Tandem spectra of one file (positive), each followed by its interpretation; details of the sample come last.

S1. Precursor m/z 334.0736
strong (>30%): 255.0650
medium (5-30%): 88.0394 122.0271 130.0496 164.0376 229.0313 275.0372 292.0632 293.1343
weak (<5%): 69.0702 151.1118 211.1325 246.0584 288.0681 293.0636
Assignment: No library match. Ranked ion formulas (unconfirmed): C16H16NO5S+, score 0.76. If right, neutral C16H15NO5S, [M+H]+. Assuming C16H16NO5S+: assigned ions: 255.0650 C15H11O4+, 229.0313 C13H9O2S+, 164.0376 C5H10NO3S+, 130.0496 C5H8NO3+. Losses from the precursor: C2H2O to 292.0632. Eluted at 196 s.

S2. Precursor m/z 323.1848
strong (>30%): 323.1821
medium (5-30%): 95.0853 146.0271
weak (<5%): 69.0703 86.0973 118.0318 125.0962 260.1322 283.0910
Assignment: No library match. Formula: undetermined. By mass alone: 125.0962 C8H13O+, 95.0853 C7H11+, 69.0703 C5H9+. Eluted at 196 s.

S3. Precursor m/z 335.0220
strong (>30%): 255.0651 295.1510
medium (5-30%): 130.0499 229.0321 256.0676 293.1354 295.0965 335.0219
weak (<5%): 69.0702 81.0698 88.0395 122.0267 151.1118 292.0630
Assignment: Tentative composition C15H11O7S+. Eluted at 197 s.

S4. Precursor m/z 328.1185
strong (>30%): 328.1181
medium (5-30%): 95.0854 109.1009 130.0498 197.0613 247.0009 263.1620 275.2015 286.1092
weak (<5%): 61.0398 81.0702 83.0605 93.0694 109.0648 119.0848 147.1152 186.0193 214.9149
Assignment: C13H23NNaO5S+; most likely C13H23NO5S as [M+Na]+. No structure assigned. Another ion of the same compound would help confirm this. Eluted at 197 s.

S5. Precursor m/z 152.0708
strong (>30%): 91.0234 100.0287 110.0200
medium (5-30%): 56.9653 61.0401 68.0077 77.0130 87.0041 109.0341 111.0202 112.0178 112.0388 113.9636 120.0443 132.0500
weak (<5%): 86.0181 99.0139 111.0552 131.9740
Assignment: Tentative composition C8H10NO2+. Some main peaks are unassigned, so the spectrum may be mixed. Eluted at 198 s.

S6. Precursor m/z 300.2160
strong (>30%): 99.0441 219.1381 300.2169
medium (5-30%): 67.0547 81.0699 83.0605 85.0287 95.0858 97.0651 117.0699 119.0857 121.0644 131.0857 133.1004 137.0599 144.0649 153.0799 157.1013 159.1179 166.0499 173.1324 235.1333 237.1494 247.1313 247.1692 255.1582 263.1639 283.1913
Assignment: Tentative composition C16H30NO4+. A better scan would help confirm this. Eluted at 198 s.

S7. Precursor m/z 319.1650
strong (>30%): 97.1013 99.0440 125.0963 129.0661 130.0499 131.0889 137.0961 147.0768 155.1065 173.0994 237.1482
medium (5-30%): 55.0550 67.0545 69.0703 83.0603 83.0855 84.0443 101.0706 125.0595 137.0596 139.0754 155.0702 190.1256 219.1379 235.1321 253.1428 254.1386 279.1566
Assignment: Tentative composition C17H23N2O4+. Class: Carboxylic acids and derivatives. Eluted at 199 s.

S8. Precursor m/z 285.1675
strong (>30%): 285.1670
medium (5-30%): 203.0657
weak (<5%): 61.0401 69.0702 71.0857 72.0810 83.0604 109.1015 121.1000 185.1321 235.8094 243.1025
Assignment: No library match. Formula: undetermined. By mass alone: 109.1015 C8H13+, 83.0604 C4H7N2+, 72.0810 C4H10N+, 71.0857 C5H11+, 69.0702 C5H9+. Eluted at 199 s.

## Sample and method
Species: Rattus norvegicus
Mass spectrometer: Q Exactive
Preparation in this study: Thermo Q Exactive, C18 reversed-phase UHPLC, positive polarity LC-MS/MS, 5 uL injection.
Study design: Rat plasma and urine were profiled by untargeted LC-MS/MS to study gut microbiome metabolites that are cleared by renal organic anion transporters. The runs include plasma and urine samples from rats, blanks, standard mixes, resuspension solvent and wash runs.
Method: C18 RP-UHPLC, Q Exactive, positive mode
Material: urine
Keywords: Urine, Plasma, metabolomics
